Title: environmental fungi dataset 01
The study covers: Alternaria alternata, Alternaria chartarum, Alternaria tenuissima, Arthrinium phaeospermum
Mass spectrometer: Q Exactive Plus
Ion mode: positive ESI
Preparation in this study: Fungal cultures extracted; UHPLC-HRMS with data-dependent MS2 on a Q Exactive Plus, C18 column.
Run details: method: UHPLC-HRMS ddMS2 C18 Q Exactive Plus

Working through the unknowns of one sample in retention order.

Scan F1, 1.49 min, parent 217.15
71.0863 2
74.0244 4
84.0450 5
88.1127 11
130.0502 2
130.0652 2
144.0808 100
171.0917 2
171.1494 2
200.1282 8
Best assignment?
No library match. No formula scored well. Small ions: 88.1127 C5H14N+.

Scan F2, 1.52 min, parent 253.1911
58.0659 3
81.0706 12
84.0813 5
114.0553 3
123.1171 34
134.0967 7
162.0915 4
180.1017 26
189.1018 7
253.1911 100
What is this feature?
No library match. No formula scored well. Small ions: 134.0967 C9H12N+, 123.1171 C9H15+, 114.0553 C5H8NO2+, 84.0813 C5H10N+.

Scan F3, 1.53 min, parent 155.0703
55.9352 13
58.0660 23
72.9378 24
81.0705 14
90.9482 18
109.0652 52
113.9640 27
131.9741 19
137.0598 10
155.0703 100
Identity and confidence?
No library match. No formula scored well. Small ions: 109.0652 C7H9O+.

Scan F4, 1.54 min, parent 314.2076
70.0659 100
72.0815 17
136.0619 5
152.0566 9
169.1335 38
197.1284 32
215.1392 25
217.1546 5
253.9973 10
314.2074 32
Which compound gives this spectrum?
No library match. No formula scored well. Small ions: 169.1335 C9H17N2O+, 136.0619 C5H6N5+.

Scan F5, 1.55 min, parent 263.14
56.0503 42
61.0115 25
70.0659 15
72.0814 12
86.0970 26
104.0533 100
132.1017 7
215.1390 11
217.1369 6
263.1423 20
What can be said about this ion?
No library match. No formula scored well. Small ions: 86.0970 C5H12N+. Often a marker: 86.0970 (leucine or isoleucine immonium); isomers are possible.

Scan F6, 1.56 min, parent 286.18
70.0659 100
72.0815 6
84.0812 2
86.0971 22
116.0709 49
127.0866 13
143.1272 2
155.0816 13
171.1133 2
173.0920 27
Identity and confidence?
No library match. No formula scored well. Small ions: 116.0709 C5H10NO2+, 86.0971 C5H12N+. Often a marker: 86.0971 (leucine or isoleucine immonium); isomers are possible.

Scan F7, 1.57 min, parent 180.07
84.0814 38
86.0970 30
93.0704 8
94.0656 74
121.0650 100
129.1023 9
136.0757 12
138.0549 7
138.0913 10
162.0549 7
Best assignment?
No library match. No formula scored well. Small ions: 86.0970 C5H12N+, 84.0814 C5H10N+. Often a marker: 86.0970 (leucine or isoleucine immonium), 84.0814 (lysine or pipecolate immonium); isomers are possible.

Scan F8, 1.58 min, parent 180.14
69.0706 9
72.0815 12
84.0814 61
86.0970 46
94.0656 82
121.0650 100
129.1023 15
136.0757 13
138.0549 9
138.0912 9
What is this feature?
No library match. No formula scored well. Small ions: 138.0912 C8H12NO+, 136.0757 C8H10NO+, 121.0650 C8H9O+, 94.0656 C6H8N+, 86.0970 C5H12N+, 84.0814 C5H10N+. Often a marker: 86.0970 (leucine or isoleucine immonium), 84.0814 (lysine or pipecolate immonium); isomers are possible.

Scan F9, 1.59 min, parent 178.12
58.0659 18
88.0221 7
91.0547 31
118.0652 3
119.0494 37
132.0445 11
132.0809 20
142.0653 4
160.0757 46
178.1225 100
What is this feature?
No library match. No formula scored well. Small ions: 132.0809 C9H10N+, 118.0652 C8H8N+.

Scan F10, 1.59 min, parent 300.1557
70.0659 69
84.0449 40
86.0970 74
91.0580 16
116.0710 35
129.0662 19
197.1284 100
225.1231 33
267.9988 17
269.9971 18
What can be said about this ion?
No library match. No formula scored well. Small ions: 129.0662 C5H9N2O2+, 116.0710 C5H10NO2+, 86.0970 C5H12N+, 84.0449 C4H6NO+. Often a marker: 86.0970 (leucine or isoleucine immonium), 84.0449 (glutamate or glutamine fragment); isomers are possible.

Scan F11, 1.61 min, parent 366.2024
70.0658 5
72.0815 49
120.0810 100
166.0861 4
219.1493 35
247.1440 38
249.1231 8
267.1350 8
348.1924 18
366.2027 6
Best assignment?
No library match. No formula scored well. Small ions: 120.0810 C8H10N+. Often a marker: 120.0810 (phenylalanine immonium); isomers are possible.

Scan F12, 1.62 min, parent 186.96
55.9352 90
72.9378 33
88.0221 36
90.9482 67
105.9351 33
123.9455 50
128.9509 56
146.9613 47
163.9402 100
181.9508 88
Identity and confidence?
Reads as inorganic or metal-containing ion. Confidence 0.80.

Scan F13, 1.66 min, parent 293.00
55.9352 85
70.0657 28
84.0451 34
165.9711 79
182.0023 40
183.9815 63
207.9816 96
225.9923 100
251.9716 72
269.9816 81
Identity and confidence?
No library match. No formula scored well. Small ions: 70.0657 C4H8N+. Often a marker: 70.0657 (proline immonium); isomers are possible.

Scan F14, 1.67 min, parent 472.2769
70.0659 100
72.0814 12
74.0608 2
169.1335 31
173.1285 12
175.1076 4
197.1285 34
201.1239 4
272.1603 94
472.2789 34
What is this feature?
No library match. No formula scored well. Small ions: 173.1285 C8H17N2O2+, 169.1335 C9H17N2O+.

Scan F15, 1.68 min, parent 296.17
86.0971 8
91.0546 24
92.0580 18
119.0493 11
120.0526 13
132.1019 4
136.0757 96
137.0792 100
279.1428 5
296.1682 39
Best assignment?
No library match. No formula scored well. Small ions: 91.0546 C7H7+. Often a marker: 91.0546 (benzyl or tropylium); isomers are possible.

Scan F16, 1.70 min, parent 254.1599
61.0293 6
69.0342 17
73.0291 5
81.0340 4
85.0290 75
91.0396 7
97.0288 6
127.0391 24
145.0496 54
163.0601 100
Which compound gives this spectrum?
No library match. No formula scored well. Small ions: 91.0396 C3H7O3+.

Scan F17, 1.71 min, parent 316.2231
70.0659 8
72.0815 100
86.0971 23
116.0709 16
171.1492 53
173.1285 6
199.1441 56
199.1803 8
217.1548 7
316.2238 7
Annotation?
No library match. No formula scored well. Small ions: 173.1285 C8H17N2O2+, 171.1492 C9H19N2O+, 116.0709 C5H10NO2+, 86.0971 C5H12N+. Often a marker: 86.0971 (leucine or isoleucine immonium); isomers are possible.

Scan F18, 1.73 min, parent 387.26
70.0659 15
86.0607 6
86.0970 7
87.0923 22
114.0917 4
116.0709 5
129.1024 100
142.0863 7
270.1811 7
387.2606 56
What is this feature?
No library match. No formula scored well. Small ions: 142.0863 C7H12NO2+, 129.1024 C6H13N2O+, 87.0923 C4H11N2+, 86.0970 C5H12N+.

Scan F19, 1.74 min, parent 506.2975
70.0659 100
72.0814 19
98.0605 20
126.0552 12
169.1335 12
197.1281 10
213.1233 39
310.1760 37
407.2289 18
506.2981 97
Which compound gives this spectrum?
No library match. No formula scored well. Small ions: 169.1335 C9H17N2O+, 126.0552 C6H8NO2+, 98.0605 C5H8NO+.

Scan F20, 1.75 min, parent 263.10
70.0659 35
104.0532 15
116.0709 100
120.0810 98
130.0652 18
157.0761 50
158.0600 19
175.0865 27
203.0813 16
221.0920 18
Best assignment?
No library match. No formula scored well. Small ions: 120.0810 C8H10N+, 116.0709 C5H10NO2+. Often a marker: 120.0810 (phenylalanine immonium); isomers are possible.

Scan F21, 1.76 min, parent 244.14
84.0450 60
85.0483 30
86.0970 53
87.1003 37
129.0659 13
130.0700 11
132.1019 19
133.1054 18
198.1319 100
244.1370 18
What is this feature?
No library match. No formula scored well. Small ions: 129.0659 C5H9N2O2+.

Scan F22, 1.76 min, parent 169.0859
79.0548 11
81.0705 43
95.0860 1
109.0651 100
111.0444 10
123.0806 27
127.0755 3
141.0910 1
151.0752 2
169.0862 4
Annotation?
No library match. No formula scored well. Small ions: 123.0806 C8H11O+, 111.0444 C6H7O2+, 109.0651 C7H9O+, 81.0705 C6H9+, 79.0548 C6H7+.

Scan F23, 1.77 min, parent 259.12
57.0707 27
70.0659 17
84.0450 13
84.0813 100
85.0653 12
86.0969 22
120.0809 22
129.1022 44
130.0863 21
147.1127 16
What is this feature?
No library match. No formula scored well. Small ions: 147.1127 C6H15N2O2+, 130.0863 C6H12NO2+, 129.1022 C6H13N2O+, 120.0809 C8H10N+, 86.0969 C5H12N+, 85.0653 C5H9O+, 84.0813 C5H10N+, 84.0450 C4H6NO+. Often a marker: 120.0809 (phenylalanine immonium), 86.0969 (leucine or isoleucine immonium), 84.0813 (lysine or pipecolate immonium); isomers are possible.

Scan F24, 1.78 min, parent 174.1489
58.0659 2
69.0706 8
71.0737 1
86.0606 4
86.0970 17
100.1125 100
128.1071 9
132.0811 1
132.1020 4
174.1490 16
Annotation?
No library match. No formula scored well. Small ions: 128.1071 C7H14NO+, 100.1125 C6H14N+, 86.0970 C5H12N+. Often a marker: 86.0970 (leucine or isoleucine immonium); isomers are possible.

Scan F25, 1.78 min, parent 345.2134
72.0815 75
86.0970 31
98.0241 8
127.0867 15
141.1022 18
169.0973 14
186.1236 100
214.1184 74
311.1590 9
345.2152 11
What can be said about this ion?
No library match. No formula scored well. Small ions: 169.0973 C8H13N2O2+, 141.1022 C7H13N2O+, 127.0867 C6H11N2O+, 98.0241 C4H4NO2+, 86.0970 C5H12N+. Often a marker: 86.0970 (leucine or isoleucine immonium); isomers are possible.

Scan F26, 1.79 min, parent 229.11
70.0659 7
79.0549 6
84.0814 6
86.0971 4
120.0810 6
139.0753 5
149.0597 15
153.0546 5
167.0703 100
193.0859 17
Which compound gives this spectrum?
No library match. No formula scored well. Small ions: 120.0810 C8H10N+, 84.0814 C5H10N+.

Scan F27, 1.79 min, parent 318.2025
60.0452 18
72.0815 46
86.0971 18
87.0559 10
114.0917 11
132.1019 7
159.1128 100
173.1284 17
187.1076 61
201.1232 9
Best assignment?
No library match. No formula scored well. Small ions: 173.1284 C8H17N2O2+, 159.1128 C7H15N2O2+, 132.1019 C6H14NO2+, 114.0917 C6H12NO+, 87.0559 C3H7N2O+.

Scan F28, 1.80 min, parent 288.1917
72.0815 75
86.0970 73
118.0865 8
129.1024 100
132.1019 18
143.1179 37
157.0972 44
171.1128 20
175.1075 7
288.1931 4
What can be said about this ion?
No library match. No formula scored well. Small ions: 171.1128 C8H15N2O2+, 157.0972 C7H13N2O2+, 143.1179 C7H15N2O+, 132.1019 C6H14NO2+, 129.1024 C6H13N2O+, 118.0865 C5H12NO2+, 86.0970 C5H12N+. Often a marker: 86.0970 (leucine or isoleucine immonium); isomers are possible.

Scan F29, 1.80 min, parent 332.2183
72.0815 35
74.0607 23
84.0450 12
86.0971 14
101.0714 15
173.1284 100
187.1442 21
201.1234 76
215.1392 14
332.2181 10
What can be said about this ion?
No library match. No formula scored well. Small ions: 173.1284 C8H17N2O2+, 101.0714 C4H9N2O+, 86.0971 C5H12N+.

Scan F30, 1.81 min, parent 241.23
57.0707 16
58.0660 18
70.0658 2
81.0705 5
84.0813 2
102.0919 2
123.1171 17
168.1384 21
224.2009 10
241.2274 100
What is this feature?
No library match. No formula scored well. Small ions: 102.0919 C5H12NO+.

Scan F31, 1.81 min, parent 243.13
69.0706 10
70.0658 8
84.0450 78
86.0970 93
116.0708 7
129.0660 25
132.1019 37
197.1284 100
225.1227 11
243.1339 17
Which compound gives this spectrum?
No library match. No formula scored well. Small ions: 132.1019 C6H14NO2+, 116.0708 C5H10NO2+, 84.0450 C4H6NO+. Often a marker: 84.0450 (glutamate or glutamine fragment); isomers are possible.

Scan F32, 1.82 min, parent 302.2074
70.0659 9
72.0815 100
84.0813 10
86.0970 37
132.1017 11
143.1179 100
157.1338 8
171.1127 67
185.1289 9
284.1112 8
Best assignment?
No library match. No formula scored well. Small ions: 171.1127 C8H15N2O2+, 157.1338 C8H17N2O+, 143.1179 C7H15N2O+, 132.1017 C6H14NO2+, 86.0970 C5H12N+, 84.0813 C5H10N+. Often a marker: 86.0970 (leucine or isoleucine immonium); isomers are possible.

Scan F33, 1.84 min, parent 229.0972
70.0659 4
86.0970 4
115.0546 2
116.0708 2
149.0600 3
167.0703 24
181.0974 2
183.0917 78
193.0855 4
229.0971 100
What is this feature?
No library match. No formula scored well. Small ions: 86.0970 C5H12N+.

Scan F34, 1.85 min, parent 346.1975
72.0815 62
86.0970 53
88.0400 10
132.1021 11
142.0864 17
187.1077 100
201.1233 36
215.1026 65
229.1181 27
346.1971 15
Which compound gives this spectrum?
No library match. No formula scored well. Small ions: 142.0864 C7H12NO2+, 132.1021 C6H14NO2+, 86.0970 C5H12N+. Often a marker: 86.0970 (leucine or isoleucine immonium); isomers are possible.
